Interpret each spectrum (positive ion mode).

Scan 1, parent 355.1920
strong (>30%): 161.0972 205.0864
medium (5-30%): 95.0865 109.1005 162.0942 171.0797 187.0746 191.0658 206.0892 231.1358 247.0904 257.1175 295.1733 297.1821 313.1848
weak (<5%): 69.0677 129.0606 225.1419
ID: Tentative composition C22H27O4+. It comes off at 16.9 min.
Annotated peaks: 95.0865: C7H11+; 109.1005: C8H13+; 161.0972: C11H13O+; 171.0797: C12H11O+; 187.0746: C12H11O2+; 205.0864: C12H13O3+; 231.1358: C15H19O2+; 257.1175: C16H17O3+ (loss of C6H10O); 297.1821: C20H25O2+ (loss of C2H2O2)

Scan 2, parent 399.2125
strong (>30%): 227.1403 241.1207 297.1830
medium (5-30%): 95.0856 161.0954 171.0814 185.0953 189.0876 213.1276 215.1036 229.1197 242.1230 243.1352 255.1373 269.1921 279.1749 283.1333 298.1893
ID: Tentative composition C24H31O5+. Another ion of the same compound would help confirm this. It comes off at 16.6 min.
Annotated peaks: 95.0856: C7H11+; 161.0954: C11H13O+; 171.0814: C12H11O+; 185.0953: C13H13O+; 213.1276: C15H17O+; 227.1403: C16H19O+; 229.1197: C15H17O2+; 241.1207: C16H17O2+; 243.1352: C16H19O2+; 255.1373: C17H19O2+; 269.1921: C19H25O+; 279.1749: C20H23O+; 283.1333: C18H19O3+; 297.1830: C20H25O2+

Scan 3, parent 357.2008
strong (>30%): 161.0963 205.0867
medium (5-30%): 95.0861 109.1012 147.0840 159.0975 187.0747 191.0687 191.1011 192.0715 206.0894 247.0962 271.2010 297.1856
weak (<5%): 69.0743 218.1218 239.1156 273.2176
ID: Tentative composition C22H29O4+. It comes off at 18.5 min.
Annotated peaks: 95.0861: C7H11+; 109.1012: C8H13+; 161.0963: C11H13O+; 187.0747: C12H11O2+; 191.0687: C11H11O3+; 205.0867: C12H13O3+; 247.0962: C14H15O4+; 297.1856: C20H25O2+ (loss of C2H4O2)

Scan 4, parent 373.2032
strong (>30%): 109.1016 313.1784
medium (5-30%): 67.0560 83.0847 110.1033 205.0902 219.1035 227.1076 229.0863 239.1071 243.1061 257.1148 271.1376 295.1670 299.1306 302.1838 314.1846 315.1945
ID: Tentative composition C22H29O5+. It comes off at 16.8 min.
Annotated peaks: 67.0560: C5H7+; 83.0847: C6H11+; 109.1016: C8H13+; 219.1035: C13H15O3+; 227.1076: C15H15O2+; 229.0863: C14H13O3+; 239.1071: C16H15O2+; 257.1148: C16H17O3+; 295.1670: C20H23O2+ (loss of C2H6O3); 299.1306: C18H19O4+ (loss of C4H10O); 313.1784: C20H25O3+ (loss of C2H4O2); 315.1945: C20H27O3+ (loss of C2H2O2)

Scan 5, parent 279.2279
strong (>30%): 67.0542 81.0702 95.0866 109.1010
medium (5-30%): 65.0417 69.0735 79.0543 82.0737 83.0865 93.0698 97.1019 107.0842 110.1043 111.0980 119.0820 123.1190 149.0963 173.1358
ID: Tentative composition C18H31O2+. This scan alone may not settle the call. It comes off at 19.1 min.
Annotated peaks: 67.0542: C5H7+; 79.0543: C6H7+; 81.0702: C6H9+; 83.0865: C6H11+; 93.0698: C7H9+; 95.0866: C7H11+; 97.1019: C7H13+; 107.0842: C8H11+; 109.1010: C8H13+; 149.0963: C10H13O+

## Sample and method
Organism: Eremophila glabra
Acquired on: micrOTOF-Q II
Preparation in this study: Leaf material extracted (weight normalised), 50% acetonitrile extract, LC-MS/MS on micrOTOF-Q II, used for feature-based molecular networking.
Material: leaf extract
Phylogenetic clade: h14
Setting: eremean
Project: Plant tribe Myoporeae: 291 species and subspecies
